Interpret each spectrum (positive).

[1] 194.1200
194.1174 999 C11H16NO2+ precursor
135.0440 646 C8H7O2+ (loss of C3H9N)
174.0122 491
138.0196 278
58.0656 214 C3H8N+ (loss of C8H8O2)
176.1071 81 C11H14NO+ (loss of H2O)
188.9246 71
129.0147 58
160.0148 34
102.0274 32
Best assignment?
C11H16NO2+; most likely C11H15NO2 as [M+H]+. No structure assigned. Retention time: 0.7 min.
Possible structures for C11H15NO2 [M+H]+ (probability): Butyl 4-aminobenzoate, CCCCOC(=O)c1ccc(N)cc1 0.17 | something else 0.83

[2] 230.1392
127.0323 999
126.0912 656 C7H12NO+ (loss of C4H8O3)
184.0966 541 C9H14NO3+ (loss of C2H6O)
230.1387 463 C11H20NO4+ precursor
186.1058 433
60.0812 343 C3H10N+ (loss of C8H10O4)
84.0809 269 C5H10N+ (loss of C6H10O4)
70.0654 122 C4H8N+ (loss of C7H12O4)
142.0864 103 C7H12NO2+ (loss of C4H8O2)
98.0965 80 C6H12N+ (loss of C5H8O4)
What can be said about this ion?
Best ion formula, uncertain: C11H20NO4+. The call may need more than this one scan. Retention time: 0.5 min.

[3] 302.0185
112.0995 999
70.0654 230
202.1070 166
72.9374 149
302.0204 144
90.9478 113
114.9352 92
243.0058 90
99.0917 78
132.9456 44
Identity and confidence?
Fragments with one fitting formula: 99.0917 C5H11N2+, 70.0654 C4H8N+. Often a marker: 70.0654 (proline immonium); isomers are possible. Tentative formulas, best first: C11H13ClN3OS2+ 0.26. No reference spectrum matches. Retention time: 0.6 min.

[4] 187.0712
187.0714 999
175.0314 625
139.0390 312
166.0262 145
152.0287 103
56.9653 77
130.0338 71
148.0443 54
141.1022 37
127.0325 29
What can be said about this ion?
Best ion formula, uncertain: C7H11N2O4+. The call may need more than this one scan. Retention time: 0.4 min.

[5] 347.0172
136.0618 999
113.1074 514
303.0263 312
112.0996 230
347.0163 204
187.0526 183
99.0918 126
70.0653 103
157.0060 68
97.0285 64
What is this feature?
Probably not a sample metabolite as such: iron adduct ion, FeC10H15N2O8+. This scan alone may not settle the call. Retention time: 0.5 min.

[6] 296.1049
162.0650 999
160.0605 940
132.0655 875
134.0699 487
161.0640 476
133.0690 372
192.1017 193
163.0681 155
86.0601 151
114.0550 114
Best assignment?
Fragments with one fitting formula: 132.0655 C5H10NO3+, 114.0550 C5H8NO2+, 86.0601 C4H8NO+. Formula: undetermined. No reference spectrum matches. Retention time: 0.5 min.

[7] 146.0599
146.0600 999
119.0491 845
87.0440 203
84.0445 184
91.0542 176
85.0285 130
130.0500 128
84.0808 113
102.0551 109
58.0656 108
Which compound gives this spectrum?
Best ion formula, uncertain: C9H8NO+. Retention time: 0.5 min.

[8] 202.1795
202.1801 999 C11H24NO2+ precursor
102.0913 492 C5H12NO+ (loss of C6H12O)
62.0604 175 C2H8NO+ (loss of C9H16O)
160.0606 93
70.0654 87 C4H8N+ (loss of C7H16O2)
132.0655 79
88.0392 49 C3H6NO2+ (loss of C8H18)
156.1386 28 C9H18NO+ (loss of C2H6O)
116.0706 28 C5H10NO2+ (loss of C6H14)
123.1170 26 C9H15+ (loss of C2H9NO2)
Annotation?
Tentatively 4-Hydroxy-1-(2-hydroxyethyl)-2,2,6,6-tetramethylpiperidine, CC1(C)CC(O)CC(C)(C)N1CCO (C11H23NO2, [M+H]+). This scan alone may not settle the call. Retention time: 0.5 min.
Possible structures for C11H23NO2 [M+H]+ (probability): 4-Hydroxy-1-(2-hydroxyethyl)-2,2,6,6-tetramethylpiperidine, CC1(C)CC(O)CC(C)(C)N1CCO 0.54 | 1-(2-hydroxyethyl)-2,2,5,6-tetramethylpiperidin-4-ol, CC1C(O)CC(C)(C)N(CCO)C1C 0.03 | something else 0.43

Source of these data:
Source: Mus musculus
Instrument: Q Exactive
Sample: material: blood plasma; setting: chronic disruption of rhythms; latitude and longitude as deposited: 40.10 N, 107.25 W; method: C18 reverse phase, positive mode, Q Exactive; social defeat: yes; strain: C57BL/6N; treatment: heat-killed Mycobacterium vaccae immunization; time: day 64
Title: ONR Primary - plasma
